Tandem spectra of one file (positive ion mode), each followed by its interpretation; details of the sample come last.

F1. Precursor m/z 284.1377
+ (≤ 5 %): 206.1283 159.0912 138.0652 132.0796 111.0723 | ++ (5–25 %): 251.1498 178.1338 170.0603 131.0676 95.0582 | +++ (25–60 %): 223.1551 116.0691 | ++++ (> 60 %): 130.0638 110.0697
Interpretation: Likely cyclo(L-Trp-L-Pro), O=C1NC(Cc2c[nH]c3ccccc23)C(=O)N2CCCC12 or a close isomer (C16H17N3O2, [M+H]+). Retention time: 4.8 min.
Possible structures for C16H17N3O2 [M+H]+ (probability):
  cyclo(L-Trp-L-Pro), O=C1NC(Cc2c[nH]c3ccccc23)C(=O)N2CCCC12, p=79%
  other, p=21%
Fragment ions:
  95.0582: C5H7N2+
  110.0697: C5H8N3+
  116.0691: C5H10NO2+
  130.0638: C9H8N+
  138.0652: C6H8N3O+
  170.0603: C11H8NO+

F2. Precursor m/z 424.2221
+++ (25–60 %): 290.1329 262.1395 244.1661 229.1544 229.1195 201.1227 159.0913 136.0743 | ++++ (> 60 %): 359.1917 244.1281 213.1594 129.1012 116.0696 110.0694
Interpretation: Formula candidates: C24H30N3O4+, score 0.24. Small ions: 116.0696 C5H10NO2+. Retention time: 4.8 min.

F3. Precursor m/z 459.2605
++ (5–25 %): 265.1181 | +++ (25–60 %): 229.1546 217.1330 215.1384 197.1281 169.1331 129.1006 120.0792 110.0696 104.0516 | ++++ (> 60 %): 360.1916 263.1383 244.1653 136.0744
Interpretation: C24H35N4O5+; most likely C24H34N4O5 as [M+H]+. No structure assigned. Retention time: 4.8 min.
Fragment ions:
  110.0696: C5H8N3+
  120.0792: C8H10N+
  129.1006: C6H13N2O+
  136.0744: C8H10NO+
  169.1331: C9H17N2O+
  197.1281: C10H17N2O2+
  215.1384: C10H19N2O3+
  217.1330: C13H17N2O+

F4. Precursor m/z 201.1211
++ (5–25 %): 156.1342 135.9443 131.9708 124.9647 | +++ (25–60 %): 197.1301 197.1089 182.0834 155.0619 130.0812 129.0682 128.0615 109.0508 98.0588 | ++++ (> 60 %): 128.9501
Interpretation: Not annotated. Retention time: 4.9 min.

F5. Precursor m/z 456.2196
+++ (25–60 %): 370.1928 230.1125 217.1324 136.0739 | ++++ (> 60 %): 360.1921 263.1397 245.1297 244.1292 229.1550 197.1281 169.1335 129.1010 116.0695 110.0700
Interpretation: Small ions: 116.0695 C5H10NO2+. Retention time: 4.9 min.

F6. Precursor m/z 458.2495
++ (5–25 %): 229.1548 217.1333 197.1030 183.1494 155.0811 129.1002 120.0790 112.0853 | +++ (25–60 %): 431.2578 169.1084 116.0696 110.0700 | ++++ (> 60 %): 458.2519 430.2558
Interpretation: Ion formula probably C22H32N7O4+. This scan alone may not settle the call. Retention time: 5.0 min.
Fragment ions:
  110.0700: C5H8N3+
  112.0853: C5H10N3+
  116.0696: C5H10NO2+
  120.0790: C8H10N+
  129.1002: C6H13N2O+
  155.0811: C7H11N2O2+
  183.1494: C10H19N2O+
  217.1333: C13H17N2O+
  430.2558: C21H32N7O3+ (loss of CO)
  458.2519: C22H32N7O4+ (precursor)

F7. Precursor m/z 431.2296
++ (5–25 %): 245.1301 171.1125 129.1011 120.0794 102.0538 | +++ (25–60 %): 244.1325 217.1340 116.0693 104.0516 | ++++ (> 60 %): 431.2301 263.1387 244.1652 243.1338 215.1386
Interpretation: Small ions: 116.0693 C5H10NO2+, 102.0538 C4H8NO2+. Retention time: 5.1 min.

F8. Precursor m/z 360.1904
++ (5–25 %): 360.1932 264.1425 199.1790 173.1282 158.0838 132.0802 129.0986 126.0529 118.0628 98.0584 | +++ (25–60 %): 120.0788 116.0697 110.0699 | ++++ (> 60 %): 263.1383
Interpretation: Ion formula probably C19H26N3O4+. Retention time: 5.2 min.
Possible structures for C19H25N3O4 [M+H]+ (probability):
  Pro-Pro-Phe, O=C(O)C(Cc1ccccc1)NC(=O)C1CCCN1C(=O)C1CCCN1, p=30%
  Pro-Phe-Pro, O=C(NC(Cc1ccccc1)C(=O)N1CCCC1C(=O)O)C1CCCN1, p=18%
  Phe-Pro-Pro, NC(Cc1ccccc1)C(=O)N1CCCC1C(=O)N1CCCC1C(=O)O, p=6%
  other, p=46%
Fragment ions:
  98.0584: C5H8NO+
  110.0699: C5H8N3+
  116.0697: C5H10NO2+
  118.0628: C8H8N+
  120.0788: C8H10N+
  126.0529: C6H8NO2+
  132.0802: C9H10N+
  173.1282: C8H17N2O2+
  263.1383: C14H19N2O3+ (loss of C5H7NO)

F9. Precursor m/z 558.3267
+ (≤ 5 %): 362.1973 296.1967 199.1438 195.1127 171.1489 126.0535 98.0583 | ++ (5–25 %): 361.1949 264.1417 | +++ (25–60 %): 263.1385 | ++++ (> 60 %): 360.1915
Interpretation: Likely CC(C)C(N)C(=O)NC(C(=O)N1CCCC1C(=O)N1CCCC1C(=O)NC(Cc1ccccc1)C(=O)O)C(C)C or a close isomer (C29H43N5O6, [M+H]+). Class: Polypeptides. Retention time: 5.2 min.
Possible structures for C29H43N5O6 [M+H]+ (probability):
  CC(C)C(N)C(=O)NC(C(=O)N1CCCC1C(=O)N1CCCC1C(=O)NC(Cc1ccccc1)C(=O)O)C(C)C, p=79%
  other, p=21%
Fragment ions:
  360.1915: C19H26N3O4+

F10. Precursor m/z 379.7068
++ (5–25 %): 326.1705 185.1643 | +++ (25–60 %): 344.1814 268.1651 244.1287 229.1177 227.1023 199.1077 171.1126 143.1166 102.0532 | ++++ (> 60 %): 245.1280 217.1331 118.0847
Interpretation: Small ions: 118.0847 C5H12NO2+, 102.0532 C4H8NO2+. Retention time: 5.4 min.

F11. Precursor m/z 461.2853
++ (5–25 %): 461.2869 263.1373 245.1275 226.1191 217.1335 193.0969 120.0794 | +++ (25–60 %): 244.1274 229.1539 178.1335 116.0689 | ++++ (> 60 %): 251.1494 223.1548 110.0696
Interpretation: Small ions: 116.0689 C5H10NO2+. Retention time: 5.5 min.

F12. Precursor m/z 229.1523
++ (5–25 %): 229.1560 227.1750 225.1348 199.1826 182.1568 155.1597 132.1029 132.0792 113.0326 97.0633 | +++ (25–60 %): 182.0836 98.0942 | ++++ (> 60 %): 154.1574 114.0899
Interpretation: Ion formula probably C11H21N2O3+. This scan alone may not settle the call. Retention time: 5.5 min.
Fragment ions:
  97.0633: C6H9O+
  98.0942: C6H12N+
  113.0326: C4H5N2O2+
  114.0899: C6H12NO+
  132.0792: C9H10N+ (loss of C2H11NO3)
  154.1574: C10H20N+ (loss of CHNO3)

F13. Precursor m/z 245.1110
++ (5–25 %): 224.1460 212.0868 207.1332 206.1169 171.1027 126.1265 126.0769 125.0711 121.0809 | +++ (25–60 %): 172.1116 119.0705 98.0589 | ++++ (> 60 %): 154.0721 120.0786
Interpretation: Unassigned. Retention time: 5.6 min.

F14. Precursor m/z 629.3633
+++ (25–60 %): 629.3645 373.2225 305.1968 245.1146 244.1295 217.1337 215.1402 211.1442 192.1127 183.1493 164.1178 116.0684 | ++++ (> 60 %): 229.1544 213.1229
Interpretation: Tentatively CCC(C)C(NC(=O)C1CCCN1C(=O)C(Cc1ccccc1)NC(=O)C1CCCN1C(=O)CN)C(=O)NC(C(=O)O)C(C)C or a related isomer (C32H48N6O7, [M+H]+). This scan alone may not settle the call. Retention time: 5.8 min.
Possible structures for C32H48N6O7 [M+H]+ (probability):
  CCC(C)C(NC(=O)C1CCCN1C(=O)C(Cc1ccccc1)NC(=O)C1CCCN1C(=O)CN)C(=O)NC(C(=O)O)C(C)C, p=34%
  CC(C)CC(NC(=O)C1CCCN1C(=O)C(Cc1ccccc1)NC(=O)C1CCCN1C(=O)CN)C(=O)NC(C(=O)O)C(C)C (in silico), p=6%
  other, p=60%
Fragment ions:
  116.0684: C5H10NO2+
  183.1493: C10H19N2O+
  215.1402: C15H19O+
  217.1337: C13H17N2O+
  629.3645: C32H49N6O7+ (precursor)

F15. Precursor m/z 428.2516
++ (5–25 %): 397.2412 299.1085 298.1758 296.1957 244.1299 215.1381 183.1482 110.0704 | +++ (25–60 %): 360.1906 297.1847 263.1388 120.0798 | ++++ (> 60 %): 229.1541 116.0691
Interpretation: Ion formula probably C19H34N5O6+. The call may need more than this one scan. Retention time: 5.9 min.
Fragment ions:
  110.0704: C5H8N3+
  116.0691: C5H10NO2+
  120.0798: C8H10N+
  183.1482: C10H19N2O+
  215.1381: C10H19N2O3+
  296.1957: C15H26N3O3+

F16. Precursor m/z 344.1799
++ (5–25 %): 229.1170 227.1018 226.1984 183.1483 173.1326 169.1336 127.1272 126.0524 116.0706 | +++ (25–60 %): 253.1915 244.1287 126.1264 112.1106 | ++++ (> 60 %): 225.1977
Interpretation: Ion formula probably C15H26N3O6+. The call may need more than this one scan. Retention time: 6.0 min.
Possible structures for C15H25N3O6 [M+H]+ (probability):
  Val-Glu-Pro, CC(C)C(N)C(=O)NC(CCC(=O)O)C(=O)N1CCCC1C(=O)O, p=40%
  Glu-Val-Pro, CC(C)C(NC(=O)C(N)CCC(=O)O)C(=O)N1CCCC1C(=O)O, p=4%
  other, p=56%
Fragment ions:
  112.1106: C7H14N+
  116.0706: C5H10NO2+
  126.0524: C6H8NO2+
  126.1264: C8H16N+
  169.1336: C9H17N2O+
  173.1326: C13H17+
  183.1483: C10H19N2O+
  227.1018: C10H15N2O4+
  229.1170: C10H17N2O4+
  244.1287: C10H18N3O4+
  253.1915: C14H25N2O2+ (loss of CHNO4)

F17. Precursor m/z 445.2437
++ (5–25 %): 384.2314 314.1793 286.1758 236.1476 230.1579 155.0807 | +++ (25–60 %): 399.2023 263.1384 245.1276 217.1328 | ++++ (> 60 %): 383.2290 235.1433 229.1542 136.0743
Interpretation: Neutral losses: C2H6O to 399.2023. Retention time: 6.0 min.

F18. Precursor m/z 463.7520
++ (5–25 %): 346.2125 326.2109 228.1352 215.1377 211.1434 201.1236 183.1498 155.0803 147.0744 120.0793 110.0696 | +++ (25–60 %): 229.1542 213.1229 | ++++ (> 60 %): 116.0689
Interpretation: Small ions: 116.0689 C5H10NO2+. Retention time: 6.0 min.

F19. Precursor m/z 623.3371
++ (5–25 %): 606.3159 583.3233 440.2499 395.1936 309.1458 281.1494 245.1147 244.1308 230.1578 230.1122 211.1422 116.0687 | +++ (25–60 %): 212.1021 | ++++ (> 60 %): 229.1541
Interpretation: C29H47N6O9+; most likely C29H46N6O9 as [M+H]+. No structure assigned. This scan alone may not settle the call. Retention time: 6.1 min.
Fragment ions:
  116.0687: C5H10NO2+
  211.1422: C11H19N2O2+
  212.1021: C9H14N3O3+
  230.1122: C9H16N3O4+
  244.1308: C15H18NO2+
  583.3233: C28H47N4O9+ (loss of CN2)

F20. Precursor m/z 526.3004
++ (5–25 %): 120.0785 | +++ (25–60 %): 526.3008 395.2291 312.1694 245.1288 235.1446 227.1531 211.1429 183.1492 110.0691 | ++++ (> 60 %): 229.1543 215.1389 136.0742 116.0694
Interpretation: Small ions: 116.0694 C5H10NO2+. Retention time: 6.1 min.

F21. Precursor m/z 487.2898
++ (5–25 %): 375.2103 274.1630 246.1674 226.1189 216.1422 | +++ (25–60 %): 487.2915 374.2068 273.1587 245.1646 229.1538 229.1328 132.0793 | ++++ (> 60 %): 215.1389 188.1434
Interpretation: C26H39N4O5+; most likely C26H38N4O5 as [M+H]+. No structure assigned. Retention time: 6.3 min.
Fragment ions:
  132.0793: C9H10N+
  188.1434: C13H18N+
  229.1328: C14H17N2O+
  229.1538: C11H21N2O3+
  245.1646: C15H21N2O+
  273.1587: C16H21N2O2+
  487.2915: C26H39N4O5+ (precursor)

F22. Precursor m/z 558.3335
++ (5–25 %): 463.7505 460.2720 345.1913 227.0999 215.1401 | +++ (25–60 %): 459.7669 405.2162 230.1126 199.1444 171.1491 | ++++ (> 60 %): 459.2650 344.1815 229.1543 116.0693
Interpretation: Small ions: 116.0693 C5H10NO2+. Retention time: 6.4 min.

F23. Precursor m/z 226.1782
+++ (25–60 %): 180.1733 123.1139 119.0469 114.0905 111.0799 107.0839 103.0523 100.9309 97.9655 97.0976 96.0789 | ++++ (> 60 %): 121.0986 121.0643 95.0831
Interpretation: Ion formula probably C13H24NO2+. Retention time: 6.8 min.
Fragment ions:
  95.0831: C7H11+
  96.0789: C6H10N+
  103.0523: C8H7+
  107.0839: C8H11+
  111.0799: C7H11O+
  114.0905: C6H12NO+
  119.0469: C8H7O+
  121.0643: C8H9O+
  121.0986: C9H13+
  123.1139: C9H15+
  180.1733: C12H22N+ (loss of CH2O2)

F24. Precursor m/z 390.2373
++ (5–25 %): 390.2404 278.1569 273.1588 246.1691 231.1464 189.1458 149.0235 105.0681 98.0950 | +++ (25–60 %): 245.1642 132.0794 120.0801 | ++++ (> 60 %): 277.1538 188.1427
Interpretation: Ion formula probably C21H32N3O4+. Retention time: 6.8 min.
Fragment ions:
  98.0950: C6H12N+
  105.0681: C8H9+
  120.0801: C8H10N+
  132.0794: C9H10N+
  149.0235: C8H5O3+
  188.1427: C13H18N+
  231.1464: C14H19N2O+
  245.1642: C15H21N2O+
  273.1588: C16H21N2O2+

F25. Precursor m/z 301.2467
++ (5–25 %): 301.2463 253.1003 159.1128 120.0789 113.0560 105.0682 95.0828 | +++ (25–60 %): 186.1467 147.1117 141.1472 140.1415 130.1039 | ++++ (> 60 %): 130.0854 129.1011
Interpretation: [M+H]+ of C16H32N2O3; best candidate, uncertain: Lys-C10:0, CCCCCCCCCC(=O)NC(CCCCN)C(=O)O. This scan alone may not settle the call. Retention time: 6.8 min.
Possible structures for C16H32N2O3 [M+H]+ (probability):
  Lys-C10:0, CCCCCCCCCC(=O)NC(CCCCN)C(=O)O, p=69%
  other, p=31%
Fragment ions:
  105.0682: C8H9+
  120.0789: C8H10N+
  129.1011: C6H13N2O+
  130.0854: C6H12NO2+
  140.1415: C9H18N+
  147.1117: C6H15N2O2+
  159.1128: C7H15N2O2+
  186.1467: C10H20NO2+
  301.2463: C16H33N2O3+ (precursor)

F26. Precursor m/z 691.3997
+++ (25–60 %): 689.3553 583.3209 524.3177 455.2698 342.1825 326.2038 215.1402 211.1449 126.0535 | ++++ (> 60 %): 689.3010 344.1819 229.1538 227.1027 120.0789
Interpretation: Unassigned. Retention time: 6.9 min.

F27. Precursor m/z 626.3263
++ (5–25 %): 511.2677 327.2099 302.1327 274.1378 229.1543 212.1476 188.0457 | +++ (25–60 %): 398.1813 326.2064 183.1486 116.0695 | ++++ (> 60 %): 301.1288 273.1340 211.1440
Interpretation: C31H44N7O7+; most likely C31H43N7O7 as [M+H]+. No structure assigned. Retention time: 6.9 min.
Fragment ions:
  116.0695: C5H10NO2+
  183.1486: C10H19N2O+
  398.1813: C20H24N5O4+

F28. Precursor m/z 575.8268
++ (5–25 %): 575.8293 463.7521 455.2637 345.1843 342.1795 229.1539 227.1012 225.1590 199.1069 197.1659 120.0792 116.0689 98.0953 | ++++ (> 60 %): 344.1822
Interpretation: Small ions: 116.0689 C5H10NO2+, 98.0953 C6H12N+. Retention time: 6.9 min.

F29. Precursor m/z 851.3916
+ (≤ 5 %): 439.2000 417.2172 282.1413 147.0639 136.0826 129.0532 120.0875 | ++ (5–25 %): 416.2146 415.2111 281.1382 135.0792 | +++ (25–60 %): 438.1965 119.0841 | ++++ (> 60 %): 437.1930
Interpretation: Ion formula probably C48H60NaO12+. Retention time: 8.8 min.
Fragment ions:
  119.0841: C9H11+
  135.0792: C9H11O+
  281.1382: C15H21O5+

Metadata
The study covers: Xenorhabdus, Photorhabdus
Mass spectrometer: impact
Study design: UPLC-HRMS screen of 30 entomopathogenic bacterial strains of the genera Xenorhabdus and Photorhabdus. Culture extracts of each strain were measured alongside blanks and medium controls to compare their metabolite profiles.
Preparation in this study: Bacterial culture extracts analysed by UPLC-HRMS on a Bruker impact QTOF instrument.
Title: Xenorhabdus Photorhabdus GoetheUni
Tags: Xenorhabdus, Photorhabus
